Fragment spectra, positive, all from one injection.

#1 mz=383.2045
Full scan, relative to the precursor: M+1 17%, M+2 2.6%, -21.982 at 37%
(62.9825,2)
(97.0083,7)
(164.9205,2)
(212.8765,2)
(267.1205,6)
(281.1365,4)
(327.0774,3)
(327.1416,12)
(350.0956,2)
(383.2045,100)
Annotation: Ion formula C18H32NaO7+; adduct and structure open. A better scan would help confirm this. Retention time: 11.5 min. Energy setting: 27.5.

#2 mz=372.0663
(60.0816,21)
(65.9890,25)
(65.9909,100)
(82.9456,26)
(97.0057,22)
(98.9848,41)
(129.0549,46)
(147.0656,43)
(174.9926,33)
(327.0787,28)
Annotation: Small ions: 147.0656 C6H11O4+, 129.0549 C6H9O3+. No formula scored well. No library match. The spectrum may be mixed. Retention time: 11.5 min. Energy setting: 27.5.

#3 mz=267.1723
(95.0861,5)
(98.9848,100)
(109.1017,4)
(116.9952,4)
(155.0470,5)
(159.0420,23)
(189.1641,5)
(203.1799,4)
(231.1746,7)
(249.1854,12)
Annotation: Likely Tributyl phosphate, CCCCOP(=O)(OCCCC)OCCCC or a close isomer (C12H27O4P, [M+H]+). Class: Organic phosphoric acids and derivatives. The spectrum may be mixed. Retention time: 11.5 min. Energy setting: 27.5.
Possible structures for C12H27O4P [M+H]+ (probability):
Tributyl phosphate, CCCCOP(=O)(OCCCC)OCCCC, p=0.39
Triisobutyl phosphate, CC(C)COP(=O)(OCC(C)C)OCC(C)C, p=0.04
none of these, p=0.57
Peaks:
155.0470: C4H12O4P+
109.1017: C8H13+
98.9848: H4O4P+
95.0861: C7H11+

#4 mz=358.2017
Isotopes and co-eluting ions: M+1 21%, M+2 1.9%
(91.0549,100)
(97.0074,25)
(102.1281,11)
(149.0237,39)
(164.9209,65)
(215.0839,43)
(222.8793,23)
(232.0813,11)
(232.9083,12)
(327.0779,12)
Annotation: Best ion formula, uncertain: C21H28NO4+. The call may need more than this one scan. Much of the strong signal is not assigned to this ion. Retention time: 11.6 min. Energy setting: 27.5.

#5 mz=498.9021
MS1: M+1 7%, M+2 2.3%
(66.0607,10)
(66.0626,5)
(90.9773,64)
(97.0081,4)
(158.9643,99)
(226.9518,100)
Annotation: Reads as salt cluster ion (C7H3O10F6Na6+). Retention time: 11.6 min. Energy setting: 27.5.

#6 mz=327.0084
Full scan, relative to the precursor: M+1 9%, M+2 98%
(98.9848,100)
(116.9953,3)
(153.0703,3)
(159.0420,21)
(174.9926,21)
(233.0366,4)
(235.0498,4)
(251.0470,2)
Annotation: Best ion formula, uncertain: C9H19Cl3O4P+. Retention time: 11.6 min. Energy setting: 27.5.

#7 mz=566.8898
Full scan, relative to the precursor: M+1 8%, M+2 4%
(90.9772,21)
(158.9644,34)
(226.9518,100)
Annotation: Likely inorganic or metal-containing ion. Retention time: 11.6 min. Energy setting: 27.5.

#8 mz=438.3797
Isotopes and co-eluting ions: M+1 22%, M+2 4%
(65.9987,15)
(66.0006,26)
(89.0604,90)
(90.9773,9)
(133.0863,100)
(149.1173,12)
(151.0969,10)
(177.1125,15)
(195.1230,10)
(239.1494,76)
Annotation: C23H52NO6+; most likely C23H48O6 as [M+NH4]+. No structure assigned. Retention time: 11.6 min. Energy setting: 27.5.
Possible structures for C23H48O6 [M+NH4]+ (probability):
2-[2-[2-[2-(2-tridecoxyethoxy)ethoxy]ethoxy]ethoxy]ethanol, CCCCCCCCCCCCCOCCOCCOCCOCCOCCO, p=0.13
CCCCCCCCCCCC(C)OCCOCCOCCOCCOCCO (in silico), p=0.08
CCCCCCCC(CCCCC)OCCOCCOCCOCCOCCO, p=0.03
none of these, p=0.76
Peaks:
239.1494: C10H23O6+
195.1230: C8H19O5+
151.0969: C6H15O4+
149.1173: C7H17O3+

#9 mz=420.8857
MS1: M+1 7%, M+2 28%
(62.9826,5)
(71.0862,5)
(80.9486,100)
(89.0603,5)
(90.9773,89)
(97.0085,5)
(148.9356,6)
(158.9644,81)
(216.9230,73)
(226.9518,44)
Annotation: Likely inorganic or metal-containing ion. Retention time: 11.6 min. Energy setting: 27.5.

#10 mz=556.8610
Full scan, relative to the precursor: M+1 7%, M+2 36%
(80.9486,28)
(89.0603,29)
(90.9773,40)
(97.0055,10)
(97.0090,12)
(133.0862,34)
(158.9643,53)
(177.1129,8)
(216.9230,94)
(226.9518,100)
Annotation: Likely inorganic or metal-containing ion. Retention time: 11.7 min. Energy setting: 27.5.

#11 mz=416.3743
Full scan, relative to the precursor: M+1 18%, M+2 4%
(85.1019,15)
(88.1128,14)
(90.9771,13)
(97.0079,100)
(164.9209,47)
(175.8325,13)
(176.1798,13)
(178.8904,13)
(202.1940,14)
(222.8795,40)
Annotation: Best ion formula, uncertain: C24H50NO4+. A better scan would help confirm this. Much of the strong signal is not assigned to this ion. Retention time: 11.7 min. Energy setting: 27.5.

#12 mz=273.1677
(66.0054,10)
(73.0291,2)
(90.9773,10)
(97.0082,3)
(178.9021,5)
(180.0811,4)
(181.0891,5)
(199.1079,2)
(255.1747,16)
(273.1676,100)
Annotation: Ion formula C12H26NaO5+; adduct and structure open. This ion alone may not settle the call. The spectrum may be mixed. Retention time: 11.7 min. Energy setting: 27.5.

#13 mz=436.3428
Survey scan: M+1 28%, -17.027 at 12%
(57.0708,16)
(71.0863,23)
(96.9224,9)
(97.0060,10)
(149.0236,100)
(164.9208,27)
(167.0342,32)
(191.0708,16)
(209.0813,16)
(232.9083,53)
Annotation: [M+NH4]+ of C26H42O4; a weak lead is Diisononyl phthalate, CC(C)CCCCCCOC(=O)c1ccccc1C(=O)OCCCCCCC(C)C or something close to it. Class: Benzene and substituted derivatives. Retention time: 11.7 min. Energy setting: 27.5.
Possible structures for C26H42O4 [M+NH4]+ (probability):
Diisononyl phthalate, CC(C)CCCCCCOC(=O)c1ccccc1C(=O)OCCCCCCC(C)C, p=0.27
3-O-pentadecyl 1-O-propyl benzene-1,3-dicarboxylate, CCCCCCCCCCCCCCCOC(=O)c1cccc(C(=O)OCCC)c1, p=0.03
Dinonyl phthalate, CCCCCCCCCOC(=O)c1ccccc1C(=O)OCCCCCCCCC, p=0.03
Octyl decyl phthalate, CCCCCCCCCCOC(=O)c1ccccc1C(=O)OCCCCCCCC, p=0.03
none of these, p=0.64
Peaks:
209.0813: C11H13O4+
191.0708: C11H11O3+
167.0342: C8H7O4+
149.0236: C8H5O3+
71.0863: C5H11+
57.0708: C4H9+

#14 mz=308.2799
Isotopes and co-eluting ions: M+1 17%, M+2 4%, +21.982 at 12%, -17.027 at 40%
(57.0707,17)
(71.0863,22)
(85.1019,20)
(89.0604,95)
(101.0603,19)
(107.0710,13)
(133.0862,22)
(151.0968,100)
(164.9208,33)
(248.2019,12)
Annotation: [M+NH4]+ of C16H34O4; a weak lead is 2-[2-(2-decoxyethoxy)ethoxy]ethanol, CCCCCCCCCCOCCOCCOCCO or something close to it. Class: Organooxygen compounds. Retention time: 11.8 min. Energy setting: 27.5.
Possible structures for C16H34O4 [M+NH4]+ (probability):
2-[2-(2-decoxyethoxy)ethoxy]ethanol, CCCCCCCCCCOCCOCCOCCO, p=0.39
2-[2-(2-decan-2-yloxyethoxy)ethoxy]ethanol, CCCCCCCCC(C)OCCOCCOCCO, p=0.18
none of these, p=0.43
Peaks:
151.0968: C6H15O4+
107.0710: C4H11O3+
101.0603: C5H9O2+
85.1019: C6H13+
71.0863: C5H11+
57.0707: C4H9+

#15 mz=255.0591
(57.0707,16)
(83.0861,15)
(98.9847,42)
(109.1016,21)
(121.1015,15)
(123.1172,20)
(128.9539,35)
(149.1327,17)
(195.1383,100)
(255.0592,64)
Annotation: No formula scored well. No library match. The spectrum may be mixed. Retention time: 11.8 min. Energy setting: 27.5.

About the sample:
Species: Homo sapiens
Instrument: Thermo Q Exactive Orbitrap
Study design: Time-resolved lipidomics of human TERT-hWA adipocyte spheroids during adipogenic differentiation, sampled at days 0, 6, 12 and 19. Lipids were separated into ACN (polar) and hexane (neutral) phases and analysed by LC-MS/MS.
Time: day 6
Extract: ACN phase
Material: Adipocyte spheroids
Method: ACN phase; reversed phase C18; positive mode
Strain: TERT-hWA
Treatment: adipogenic differentiation cocktail
Data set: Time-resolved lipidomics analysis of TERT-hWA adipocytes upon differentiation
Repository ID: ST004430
